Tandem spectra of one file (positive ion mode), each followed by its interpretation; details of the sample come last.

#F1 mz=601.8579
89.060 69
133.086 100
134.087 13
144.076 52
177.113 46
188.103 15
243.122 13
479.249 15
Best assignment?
By mass alone: 144.076 C5H10N3O2+, 89.060 C4H9O2+. RT 245 s.

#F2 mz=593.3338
343.166 59 C19H23N2O4+
344.173 100 C22H22N3O+
345.177 21
468.250 18
469.256 16 C28H37O6+
470.260 5
591.316 4
593.333 30 C33H45N4O6+ (precursor)
What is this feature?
C33H45N4O6+; most likely C33H44N4O6 as [M+H]+. No structure assigned. RT 246 s.
Candidates for C33H44N4O6 [M+H]+, with the chance of each: CCC1=C(C)C(Cc2[nH]c(C=C3N=C(CC4NC(=O)C(C)C4CC)C(C)=C3CCC(=O)O)c(CCC(=O)O)c2C)NC1=O (in silico) (0.16); something else (0.84)

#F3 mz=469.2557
89.061 11
133.085 31
144.078 11
177.115 12
223.090 11
241.122 11 C16H17O2+
345.139 11
467.254 37
469.255 100 C24H33N6O4+ (precursor)
Annotation?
Tentative composition C24H33N6O4+. Another ion of the same compound would help confirm this. RT 252 s.

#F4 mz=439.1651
169.053 7 C8H10ClN2+
178.075 4
180.081 16 C13H10N+
190.065 8 C14H8N+
192.080 13
205.077 4
206.084 12
207.092 100
208.095 16
235.098 12
258.103 5
322.136 3
339.161 6
360.124 3
375.136 5
Which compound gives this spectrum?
[M+H]+ of C22H23ClN6O2; a weak lead is CC(O)CCc1nc(Cl)c(CO)n1Cc1ccc(-c2ccccc2-c2nn[nH]n2)cc1 or something close to it. RT 261 s.
Candidates for C22H23ClN6O2 [M+H]+, with the chance of each: CC(O)CCc1nc(Cl)c(CO)n1Cc1ccc(-c2ccccc2-c2nn[nH]n2)cc1 (0.41); CCCC(O)c1nc(Cl)c(CO)n1Cc1ccc(-c2ccccc2-c2nn[nH]n2)cc1 (0.06); something else (0.53)

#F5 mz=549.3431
299.176 64 C18H23N2O2+
300.184 100
301.186 20
424.259 17 C25H34N3O3+
425.265 20 C27H37O4+
426.272 5 C25H36N3O3+
547.332 3
549.342 30 C32H45N4O4+ (precursor)
Annotation?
C32H45N4O4+; most likely C32H44N4O4 as [M+H]+. No structure assigned. This scan alone may not settle the call. RT 272 s.

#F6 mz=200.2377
116.144 23 C7H18N+ (C6H12 lost)
117.143 2
200.237 100 C13H30N+ (precursor)
Best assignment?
Ion formula C13H30N+; adduct and structure open. RT 272 s.

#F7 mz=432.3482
84.080 3
112.076 10 C6H10NO+
140.108 5 C8H14NO+
161.136 5
162.128 20 C11H16N+
163.133 7
255.212 9 C19H27+
256.218 3
273.225 7
396.326 6 C27H42NO+ (2 H2O lost)
414.337 100 C27H44NO2+ (H2O lost)
415.293 3
415.340 33
416.343 5
432.348 78 C27H46NO3+ (precursor)
Identity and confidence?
[M+H]+ of C27H45NO3; a weak lead is CC1CNC2C(C)C3C(CC4C5CCC6CC(O)CCC6(C)C5CCC43C)OC2(O)C1 or something close to it. Likely class: Steroids and steroid derivatives. RT 273 s.
Candidates for C27H45NO3 [M+H]+, with the chance of each: CC1CNC2C(C)C3C(CC4C5CCC6CC(O)CCC6(C)C5CCC43C)OC2(O)C1 (0.35); CC1CNC2(CC1O)OC1CC3C4CCC5CC(O)CCC5(C)C4CCC3(C)C1C2C (0.06); Peimine, CC1CCC2N(C1)CC1C3CC4C(CC(O)C5CC(O)CCC54C)C3CCC1C2(C)O (0.03); something else (0.56)

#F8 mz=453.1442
168.081 12 C12H10N+
169.066 3
178.066 7 C13H8N+
193.075 3
194.073 28
195.088 15
196.076 32 C13H10NO+
197.078 4
205.076 14
206.061 10 C14H8NO+
207.066 6
208.064 5 C10H11ClN3+
222.078 10
223.087 100
224.090 16
251.093 31
252.095 3
Which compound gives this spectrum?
[M+H]+ of C22H21ClN6O3; a weak lead is CCCCc1nc(Cl)c(C(=O)O)n1Cc1ccc(-c2ccc(O)cc2-c2nn[nH]n2)cc1 or something close to it. Likely class: Benzene and substituted derivatives. RT 282 s.
Candidates for C22H21ClN6O3 [M+H]+, with the chance of each: CCCCc1nc(Cl)c(C(=O)O)n1Cc1ccc(-c2ccccc2-c2nn[nH]n2)c(O)c1 (in silico) (0.09); CCCCc1nc(Cl)c(C(=O)O)n1Cc1ccc(-c2ccc(O)cc2-c2nn[nH]n2)cc1 (0.08); CCCCc1nc(Cl)c(C(=O)O)n1Cc1ccc(-c2cc(O)ccc2-c2nn[nH]n2)cc1 (in silico) (0.04); something else (0.79)

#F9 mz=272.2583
86.060 9 C4H8NO+
100.075 18 C5H10NO+
114.920 4
254.248 100 C16H32NO+ (H2O lost)
255.251 15
272.258 27 C16H34NO2+ (precursor)
Annotation?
C16H34NO2+; most likely C16H33NO2 as [M+H]+. No structure assigned. RT 316 s.
Candidates for C16H33NO2 [M+H]+, with the chance of each: CCCCCCCCCCCCN1CCOC(O)C1 (in silico) (0.11); something else (0.89)

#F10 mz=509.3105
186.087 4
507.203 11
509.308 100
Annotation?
Ion formula C26H46NaO8+; adduct and structure open. Another ion of the same compound would help confirm this. RT 364 s.

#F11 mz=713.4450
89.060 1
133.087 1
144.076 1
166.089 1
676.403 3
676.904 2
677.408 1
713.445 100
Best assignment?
Tentative composition C36H66NaO12+. Another ion of the same compound would help confirm this. RT 369 s.

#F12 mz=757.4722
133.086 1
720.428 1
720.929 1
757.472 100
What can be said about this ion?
Tentative composition C38H70NaO13+. Another ion of the same compound would help confirm this. RT 369 s.

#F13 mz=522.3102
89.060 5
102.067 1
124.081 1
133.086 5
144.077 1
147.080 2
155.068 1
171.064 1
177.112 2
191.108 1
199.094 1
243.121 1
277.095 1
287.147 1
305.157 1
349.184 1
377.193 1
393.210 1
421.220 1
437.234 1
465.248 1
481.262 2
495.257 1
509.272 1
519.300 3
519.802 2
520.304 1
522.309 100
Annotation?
By mass alone: 89.060 C4H9O2+. RT 370 s.

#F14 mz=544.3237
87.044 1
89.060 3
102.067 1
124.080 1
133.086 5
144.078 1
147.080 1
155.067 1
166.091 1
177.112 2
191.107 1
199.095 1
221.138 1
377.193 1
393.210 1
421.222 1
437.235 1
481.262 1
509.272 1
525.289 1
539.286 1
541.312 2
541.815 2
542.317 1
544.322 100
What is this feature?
By mass alone: 89.060 C4H9O2+, 87.044 C4H7O2+. RT 370 s.

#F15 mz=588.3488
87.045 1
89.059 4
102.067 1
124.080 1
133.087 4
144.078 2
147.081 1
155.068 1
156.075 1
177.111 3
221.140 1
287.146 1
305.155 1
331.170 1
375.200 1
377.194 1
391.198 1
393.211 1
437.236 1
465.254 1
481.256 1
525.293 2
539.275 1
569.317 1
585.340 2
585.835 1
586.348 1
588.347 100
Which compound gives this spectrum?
By mass alone: 89.059 C4H9O2+, 87.045 C4H7O2+. RT 371 s.

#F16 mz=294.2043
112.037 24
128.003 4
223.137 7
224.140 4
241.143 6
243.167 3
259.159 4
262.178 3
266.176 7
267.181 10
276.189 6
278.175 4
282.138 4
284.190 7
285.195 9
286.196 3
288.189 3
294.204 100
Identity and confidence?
[M+Na]+ of C15H29NO3; probably N-Dodecanoyl-N-methylglycine, CCCCCCCCCCCC(=O)N(C)CC(=O)O or a near isomer. RT 375 s.

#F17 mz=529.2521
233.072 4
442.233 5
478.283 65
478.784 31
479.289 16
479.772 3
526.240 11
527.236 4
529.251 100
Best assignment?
Tentative composition C24H43NaO9P+. Another ion of the same compound would help confirm this. Much of the strong signal is not assigned to this ion. RT 380 s.

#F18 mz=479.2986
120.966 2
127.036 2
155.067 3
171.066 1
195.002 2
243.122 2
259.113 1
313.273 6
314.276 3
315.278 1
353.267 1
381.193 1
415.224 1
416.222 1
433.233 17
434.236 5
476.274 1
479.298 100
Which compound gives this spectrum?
Ion formula C25H44NaO7+; adduct and structure open. Another ion of the same compound would help confirm this. RT 383 s.

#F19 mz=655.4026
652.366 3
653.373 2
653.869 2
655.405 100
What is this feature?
Tentative composition C33H60NaO11+. Another ion of the same compound would help confirm this. RT 385 s.

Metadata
Source: Homo sapiens
Acquired on: maXis
Preparation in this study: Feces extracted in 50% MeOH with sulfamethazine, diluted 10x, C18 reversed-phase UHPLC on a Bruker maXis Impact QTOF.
Sample: clinical group: HIV infection with opioid and methamphetamine addiction; material: feces; treatment: no buffer; extract: 50% methanol; method: C18 RP-UHPLC, Bruker maXis Impact
Study: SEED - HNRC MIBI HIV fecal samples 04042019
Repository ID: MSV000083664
